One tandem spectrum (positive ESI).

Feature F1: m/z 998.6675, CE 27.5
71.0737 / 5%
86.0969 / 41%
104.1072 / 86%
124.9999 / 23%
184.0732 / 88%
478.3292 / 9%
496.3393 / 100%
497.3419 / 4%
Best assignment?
Fragments with one fitting formula: 104.1072 C5H14NO+, 86.0969 C5H12N+. Possible markers: 104.1072 (choline).

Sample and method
Study organism: Ziziphus jujuba
MS platform: Q Exactive
Project: Reference metabolome of Ziziphus jujuba, several tissues, redundant spectra removed
